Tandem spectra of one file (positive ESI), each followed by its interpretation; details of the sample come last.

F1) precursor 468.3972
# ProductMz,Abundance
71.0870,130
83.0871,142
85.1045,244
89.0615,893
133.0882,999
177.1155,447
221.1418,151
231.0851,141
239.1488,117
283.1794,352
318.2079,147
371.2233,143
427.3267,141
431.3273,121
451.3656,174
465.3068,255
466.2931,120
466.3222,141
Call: Fragments with one fitting formula: 89.0615 C4H9O2+, 83.0871 C6H11+, 71.0870 C5H11+. Elutes at 7.1 min.

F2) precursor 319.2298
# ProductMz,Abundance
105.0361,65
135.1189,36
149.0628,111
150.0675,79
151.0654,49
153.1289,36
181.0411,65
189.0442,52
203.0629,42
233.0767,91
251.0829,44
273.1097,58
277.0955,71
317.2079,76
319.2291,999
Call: Tentative composition C20H31O3+. This scan alone may not settle the call. Elutes at 7.1 min.

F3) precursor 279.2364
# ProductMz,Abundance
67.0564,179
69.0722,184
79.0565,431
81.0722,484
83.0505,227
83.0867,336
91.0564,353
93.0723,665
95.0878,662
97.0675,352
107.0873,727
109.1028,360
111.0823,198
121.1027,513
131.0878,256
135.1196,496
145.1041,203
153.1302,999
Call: Fragments with one fitting formula: 121.1027 C9H13+, 109.1028 C8H13+, 107.0873 C8H11+. Elutes at 7.1 min.

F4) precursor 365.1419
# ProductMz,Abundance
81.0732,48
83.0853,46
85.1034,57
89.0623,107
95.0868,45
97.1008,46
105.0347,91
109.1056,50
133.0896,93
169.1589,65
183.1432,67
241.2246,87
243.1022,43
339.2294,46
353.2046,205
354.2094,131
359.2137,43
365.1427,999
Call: Fragments with one fitting formula: 97.1008 C7H13+, 95.0868 C7H11+, 83.0853 C6H11+. Elutes at 7.1 min.

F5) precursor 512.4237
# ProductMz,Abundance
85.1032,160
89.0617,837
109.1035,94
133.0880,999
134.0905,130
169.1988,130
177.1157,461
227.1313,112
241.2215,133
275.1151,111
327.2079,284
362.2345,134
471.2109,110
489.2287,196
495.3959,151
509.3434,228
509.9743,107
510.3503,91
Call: Tentative composition C26H58NO8+. Likely class: Organooxygen compounds. This scan alone may not settle the call. Confidence 0.89. Elutes at 7.2 min.
Peak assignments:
495.3959: C26H55O8+ loss of NH3
133.0880: C6H13O3+
89.0617: C4H9O2+
85.1032: C6H13+

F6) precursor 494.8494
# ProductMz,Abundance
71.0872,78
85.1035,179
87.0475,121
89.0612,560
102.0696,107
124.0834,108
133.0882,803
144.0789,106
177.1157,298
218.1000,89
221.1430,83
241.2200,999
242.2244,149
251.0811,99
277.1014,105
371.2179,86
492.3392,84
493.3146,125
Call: Fragments with one fitting formula: 89.0612 C4H9O2+, 71.0872 C5H11+. Elutes at 7.2 min.

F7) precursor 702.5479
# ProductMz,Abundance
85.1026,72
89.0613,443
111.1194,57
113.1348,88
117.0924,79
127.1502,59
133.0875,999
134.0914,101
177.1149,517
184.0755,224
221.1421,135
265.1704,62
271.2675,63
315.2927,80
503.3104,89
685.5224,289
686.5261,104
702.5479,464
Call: Precursor loses NH3 to 685.5224. Fragments with one fitting formula: 127.1502 C9H19+, 89.0613 C4H9O2+, 85.1026 C6H13+. Elutes at 7.2 min.

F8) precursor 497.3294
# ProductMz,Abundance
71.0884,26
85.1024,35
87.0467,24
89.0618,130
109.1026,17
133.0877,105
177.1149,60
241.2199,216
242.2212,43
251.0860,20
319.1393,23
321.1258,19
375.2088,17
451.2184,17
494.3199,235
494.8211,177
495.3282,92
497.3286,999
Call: Fragments with one fitting formula: 109.1026 C8H13+, 89.0618 C4H9O2+, 85.1024 C6H13+. Elutes at 7.2 min.

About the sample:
Species: Homo sapiens
Acquired on: maXis
Preparation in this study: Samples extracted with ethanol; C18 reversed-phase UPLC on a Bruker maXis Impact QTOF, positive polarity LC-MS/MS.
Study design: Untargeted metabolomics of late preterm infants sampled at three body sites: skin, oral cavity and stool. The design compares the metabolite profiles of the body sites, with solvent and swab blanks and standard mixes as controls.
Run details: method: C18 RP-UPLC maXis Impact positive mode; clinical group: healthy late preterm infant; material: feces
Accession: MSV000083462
